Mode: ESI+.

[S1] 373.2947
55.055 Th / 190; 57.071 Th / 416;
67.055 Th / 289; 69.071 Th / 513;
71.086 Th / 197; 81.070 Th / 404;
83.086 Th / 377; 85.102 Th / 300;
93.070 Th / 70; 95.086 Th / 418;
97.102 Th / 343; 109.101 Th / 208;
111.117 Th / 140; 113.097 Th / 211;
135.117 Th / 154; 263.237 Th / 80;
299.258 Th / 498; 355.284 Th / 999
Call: Likely the lipid MG 18:1;O (C21H40O5, [M+H]+). It comes off at 7.1 min.
Peak assignments: 355.284: C21H39O4+ (loss of H2O); 299.258: C18H35O3+ (loss of C3H6O2); 263.237: C18H31O+ (loss of C3H10O4); 135.117: C10H15+; 113.097: C7H13O+; 111.117: C8H15+; 109.101: C8H13+; 97.102: C7H13+; 95.086: C7H11+; 93.070: C7H9+; 85.102: C6H13+; 83.086: C6H11+; 81.070: C6H9+; 71.086: C5H11+; 69.071: C5H9+; 67.055: C5H7+; 57.071: C4H9+; 55.055: C4H7+

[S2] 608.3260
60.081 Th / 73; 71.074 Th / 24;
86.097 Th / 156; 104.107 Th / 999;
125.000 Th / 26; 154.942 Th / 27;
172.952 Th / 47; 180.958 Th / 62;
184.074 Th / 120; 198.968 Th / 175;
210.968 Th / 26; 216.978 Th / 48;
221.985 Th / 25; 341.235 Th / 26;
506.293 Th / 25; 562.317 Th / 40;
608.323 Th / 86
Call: Low-mass fragments fit 104.107 C5H14NO+, 86.097 C5H12N+, 60.081 C3H10N+. It comes off at 7.2 min.

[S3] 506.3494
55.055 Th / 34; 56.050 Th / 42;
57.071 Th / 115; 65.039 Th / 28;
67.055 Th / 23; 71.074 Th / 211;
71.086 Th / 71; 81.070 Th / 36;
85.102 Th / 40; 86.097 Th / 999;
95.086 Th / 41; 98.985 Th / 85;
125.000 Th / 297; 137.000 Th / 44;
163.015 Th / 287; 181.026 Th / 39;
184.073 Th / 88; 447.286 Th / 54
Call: Low-mass fragments fit 86.097 C5H12N+, 71.086 C5H11+, 57.071 C4H9+. It comes off at 7.2 min.

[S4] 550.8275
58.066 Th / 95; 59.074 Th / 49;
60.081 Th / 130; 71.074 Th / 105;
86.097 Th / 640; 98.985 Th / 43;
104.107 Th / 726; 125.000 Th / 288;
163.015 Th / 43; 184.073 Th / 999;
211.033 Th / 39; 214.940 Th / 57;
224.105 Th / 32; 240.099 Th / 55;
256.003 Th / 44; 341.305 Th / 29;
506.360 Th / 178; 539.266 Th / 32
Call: Low-mass fragments fit 104.107 C5H14NO+, 86.097 C5H12N+, 60.081 C3H10N+, 58.066 C3H8N+. It comes off at 7.2 min.

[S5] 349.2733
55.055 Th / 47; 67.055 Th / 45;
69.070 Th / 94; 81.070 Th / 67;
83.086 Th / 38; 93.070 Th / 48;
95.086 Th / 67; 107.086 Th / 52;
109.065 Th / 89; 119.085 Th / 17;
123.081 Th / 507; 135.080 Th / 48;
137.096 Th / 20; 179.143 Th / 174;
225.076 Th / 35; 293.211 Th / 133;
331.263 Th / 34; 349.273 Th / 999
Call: Tentatively 12,15-Epoxy-13,14-dimethyleicosa-10,12,14-trienoic acid, CCCCCc1oc(C=CCCCCCCCCC(=O)O)c(C)c1C or a related isomer (C22H36O3, [M+H]+). It comes off at 7.5 min.
Peak assignments: 349.273: C22H37O3+ (precursor); 331.263: C22H35O2+ (loss of H2O); 179.143: C12H19O+ (loss of C10H18O2); 135.080: C9H11O+; 123.081: C8H11O+; 109.065: C7H9O+; 107.086: C8H11+; 95.086: C7H11+; 93.070: C7H9+; 83.086: C6H11+; 81.070: C6H9+; 69.070: C5H9+; 67.055: C5H7+; 55.055: C4H7+
Chance of each structure for C22H36O3 [M+H]+: 12,15-Epoxy-13,14-dimethyleicosa-10,12,14-trienoic acid, CCCCCc1oc(C=CCCCCCCCCC(=O)O)c(C)c1C, p=53%; something else, p=47%

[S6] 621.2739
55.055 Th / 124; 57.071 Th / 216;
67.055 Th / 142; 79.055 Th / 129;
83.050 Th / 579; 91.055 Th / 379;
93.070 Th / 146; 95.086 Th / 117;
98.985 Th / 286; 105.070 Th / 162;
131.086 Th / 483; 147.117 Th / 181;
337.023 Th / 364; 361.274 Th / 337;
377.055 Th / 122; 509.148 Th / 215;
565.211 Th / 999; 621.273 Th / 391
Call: Precursor loses C4H8 to 565.211. Low-mass fragments fit 147.117 C11H15+, 131.086 C10H11+, 105.070 C8H9+, 95.086 C7H11+, 93.070 C7H9+, 91.055 C7H7+, 83.050 C5H7O+, 79.055 C6H7+, 67.055 C5H7+, 57.071 C4H9+, 55.055 C4H7+. Tentative formulas, best first: C26H46NaO15+ (score 0.15, explains 94%). It comes off at 7.5 min.

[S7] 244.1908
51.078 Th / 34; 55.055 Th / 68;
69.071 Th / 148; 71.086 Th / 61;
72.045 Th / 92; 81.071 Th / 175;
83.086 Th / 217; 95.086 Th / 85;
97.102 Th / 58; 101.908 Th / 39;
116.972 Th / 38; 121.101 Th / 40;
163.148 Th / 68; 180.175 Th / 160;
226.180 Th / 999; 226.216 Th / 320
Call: Ion C13H26NO3+, likely [M+H]+ of C13H25NO3; structure open. It comes off at 7.6 min.
Peak assignments: 226.180: C13H24NO2+ (loss of H2O); 180.175: C12H22N+ (loss of CH2O2 + H2O); 121.101: C9H13+ (loss of C4H13NO3); 97.102: C7H13+ (loss of C6H13NO3); 95.086: C7H11+ (loss of C6H15NO3); 83.086: C6H11+ (loss of C7H15NO3); 81.071: C6H9+ (loss of C7H17NO3); 72.045: C3H6NO+ (loss of C10H20O2); 71.086: C5H11+ (loss of C8H15NO3); 69.071: C5H9+ (loss of C8H17NO3); 55.055: C4H7+ (loss of C9H19NO3)
Chance of each structure for C13H25NO3 [M+H]+: CN(C)C(=O)CCCCCCCCCC(=O)O (in silico), p=9%; N-Undecanoylglycine, CCCCCCCCCCC(=O)NCC(=O)O, p=4%; 12-formamidododecanoic acid, O=CNCCCCCCCCCCCC(=O)O, p=4%; 12-(methylamino)-12-oxododecanoic acid, CNC(=O)CCCCCCCCCCC(=O)O, p=3%; something else, p=80%

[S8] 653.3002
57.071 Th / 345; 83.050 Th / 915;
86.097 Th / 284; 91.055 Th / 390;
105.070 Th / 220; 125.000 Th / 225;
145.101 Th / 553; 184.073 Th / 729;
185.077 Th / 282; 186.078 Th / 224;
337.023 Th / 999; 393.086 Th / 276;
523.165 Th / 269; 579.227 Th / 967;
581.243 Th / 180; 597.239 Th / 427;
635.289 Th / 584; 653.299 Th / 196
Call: Precursor loses C4H8 to 597.239. Low-mass fragments fit 145.101 C11H13+, 105.070 C8H9+, 91.055 C7H7+, 86.097 C5H12N+, 83.050 C5H7O+, 57.071 C4H9+. Tentative formulas, best first: C34H42FN4O8+ (score 0.50, explains 100%). It comes off at 7.6 min.

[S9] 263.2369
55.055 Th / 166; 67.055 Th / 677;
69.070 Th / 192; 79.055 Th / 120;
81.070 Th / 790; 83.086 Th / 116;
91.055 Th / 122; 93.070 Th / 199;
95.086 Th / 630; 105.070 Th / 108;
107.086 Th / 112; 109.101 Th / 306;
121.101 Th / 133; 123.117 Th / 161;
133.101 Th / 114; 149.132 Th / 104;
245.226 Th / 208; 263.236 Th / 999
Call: Composition C18H31O+; not identified further. Likely class: Fatty Acyls. It comes off at 7.8 min.
Peak assignments: 263.236: C18H31O+ (precursor); 149.132: C11H17+ (loss of C7H14O); 133.101: C10H13+ (loss of C8H18O); 123.117: C9H15+ (loss of C9H16O); 121.101: C9H13+ (loss of C9H18O); 109.101: C8H13+ (loss of C10H18O); 107.086: C8H11+ (loss of C10H20O); 105.070: C8H9+ (loss of C10H22O); 95.086: C7H11+ (loss of C11H20O); 93.070: C7H9+ (loss of C11H22O); 91.055: C7H7+ (loss of C11H24O); 83.086: C6H11+ (loss of C12H20O); 81.070: C6H9+ (loss of C12H22O); 79.055: C6H7+ (loss of C12H24O); 69.070: C5H9+ (loss of C13H22O); 67.055: C5H7+ (loss of C13H24O); 55.055: C4H7+

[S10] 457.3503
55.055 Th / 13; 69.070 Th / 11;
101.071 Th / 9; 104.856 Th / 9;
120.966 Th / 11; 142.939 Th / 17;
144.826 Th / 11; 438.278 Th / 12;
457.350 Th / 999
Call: Tentative composition C24H50NaO6+. Another ion of the same compound would help confirm this. It comes off at 8.2 min.

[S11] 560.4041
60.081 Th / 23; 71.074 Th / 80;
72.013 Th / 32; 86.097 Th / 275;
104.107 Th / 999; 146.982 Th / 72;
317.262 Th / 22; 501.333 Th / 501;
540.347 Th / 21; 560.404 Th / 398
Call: Likely the lipid LPC O-20:0 (C28H60NO6P, [M+Na]+). It comes off at 8.2 min.
Peak assignments: 560.404: C28H60NNaO6P+ (precursor); 501.333: C25H51NaO6P+ (loss of C3H9N); 146.982: C2H5NaO4P+; 104.107: C5H14NO+; 86.097: C5H12N+

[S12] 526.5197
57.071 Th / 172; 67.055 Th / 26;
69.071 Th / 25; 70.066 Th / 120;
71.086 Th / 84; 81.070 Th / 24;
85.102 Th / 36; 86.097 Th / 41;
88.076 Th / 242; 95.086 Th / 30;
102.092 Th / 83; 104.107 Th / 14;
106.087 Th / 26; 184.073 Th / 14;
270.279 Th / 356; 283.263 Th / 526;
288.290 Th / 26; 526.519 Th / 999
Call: Composition C33H68NO3+; not identified further. It comes off at 8.6 min.
Peak assignments: 526.519: C33H68NO3+ (precursor); 288.290: C17H38NO2+; 270.279: C17H36NO+; 95.086: C7H11+; 85.102: C6H13+; 81.070: C6H9+; 71.086: C5H11+; 69.071: C5H9+; 67.055: C5H7+; 57.071: C4H9+

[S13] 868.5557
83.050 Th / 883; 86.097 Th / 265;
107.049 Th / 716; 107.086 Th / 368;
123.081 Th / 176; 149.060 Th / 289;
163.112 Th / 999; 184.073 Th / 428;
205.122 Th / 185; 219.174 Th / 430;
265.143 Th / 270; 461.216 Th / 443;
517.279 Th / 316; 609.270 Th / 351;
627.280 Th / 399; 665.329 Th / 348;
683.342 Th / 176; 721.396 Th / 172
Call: Low-mass fragments fit 123.081 C8H11O+, 107.086 C8H11+, 107.049 C7H7O+, 86.097 C5H12N+, 83.050 C5H7O+. It comes off at 9.1 min.

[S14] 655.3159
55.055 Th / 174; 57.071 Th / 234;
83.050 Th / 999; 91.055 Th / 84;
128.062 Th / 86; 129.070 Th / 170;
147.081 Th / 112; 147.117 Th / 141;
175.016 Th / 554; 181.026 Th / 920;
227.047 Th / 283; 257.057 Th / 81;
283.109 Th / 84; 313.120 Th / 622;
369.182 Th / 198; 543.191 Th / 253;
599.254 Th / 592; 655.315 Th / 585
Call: Tentative composition C33H53O9P2+. It comes off at 9.1 min.
Peak assignments: 655.315: C33H53O9P2+ (precursor); 599.254: C29H45O9P2+ (loss of C4H8); 543.191: C25H37O9P2+ (loss of C8H16); 369.182: C19H30O5P+; 313.120: C15H22O5P+; 283.109: C14H20O4P+; 257.057: C11H14O5P+; 227.047: C10H12O4P+; 181.026: C5H10O5P+; 175.016: C6H8O4P+; 147.117: C11H15+; 147.081: C10H11O+; 129.070: C10H9+; 91.055: C7H7+; 83.050: C5H7O+; 57.071: C4H9+; 55.055: C4H7+
Chance of each structure for C33H52O9P2 [M+H]+: CC(C)(C)c1ccc(OP(=O)(O)OCC2(CO)COP(=O)(Oc3ccc(C(C)(C)C)cc3C(C)(C)C)OC2)c(C(C)(C)C)c1 (in silico), p=13%; something else, p=87%

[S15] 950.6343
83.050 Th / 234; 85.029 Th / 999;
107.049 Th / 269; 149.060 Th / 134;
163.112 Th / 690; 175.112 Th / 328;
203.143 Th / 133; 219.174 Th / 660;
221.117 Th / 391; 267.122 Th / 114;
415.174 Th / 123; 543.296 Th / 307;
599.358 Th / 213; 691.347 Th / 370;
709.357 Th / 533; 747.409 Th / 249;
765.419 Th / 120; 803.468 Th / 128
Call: Tentative composition C56H88NO11+. It comes off at 9.6 min.
Peak assignments: 599.358: C35H51O8+; 543.296: C31H43O8+; 415.174: C23H27O7+; 221.117: C13H17O3+; 219.174: C15H23O+; 203.143: C14H19O+; 175.112: C12H15O+; 163.112: C11H15O+; 149.060: C9H9O2+; 107.049: C7H7O+; 85.029: C4H5O2+; 83.050: C5H7O+
Chance of each structure for C56H84O11 [M+NH4]+: CC(C)(C)c1cc(CCC(=O)OCC(CO)(COC(=O)CCc2cc(C(C)(C)C)c(O)c(C(C)(C)C)c2)COC(=O)C(O)Cc2cc(C(C)(C)C)c(O)c(C(C)(C)C)c2)cc(C(C)(C)C)c1O (in silico), p=5%; CC(C)(C)c1cc(CCC(=O)OCC(CO)(COC(=O)CCc2cc(C(C)(C)C)c(O)c(C(C)(C)C)c2)COC(=O)CCc2cc(C(C)(C)C)c(O)c(C(C)(C)CO)c2)cc(C(C)(C)C)c1O (in silico), p=4%; CC(C)(C)c1cc(CCC(=O)OCC(CO)(COC(=O)CCc2cc(C(C)(C)C)c(O)c(C(C)(C)C)c2)COC(=O)CCc2cc(C(C)(C)C)c(O)c(C(C)(C)C)c2O)cc(C(C)(C)C)c1O (in silico), p=3%; something else, p=88%

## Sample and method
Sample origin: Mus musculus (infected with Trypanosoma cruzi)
Acquired on: Q Exactive
Preparation in this study: Plasma extracted with 100% methanol with sulfadimethoxine and sulfachloropyridazine internal standards; reverse phase polar C18 column; Q Exactive, electrospray positive mode.
Extract: methanol (100%)
Material: blood plasma
Method: polar C18, positive mode, Q Exactive
Latitude and longitude as deposited: 35.19 N, 97.44 W
Treatment: carnitine
Health: acute Chagas disease
Title: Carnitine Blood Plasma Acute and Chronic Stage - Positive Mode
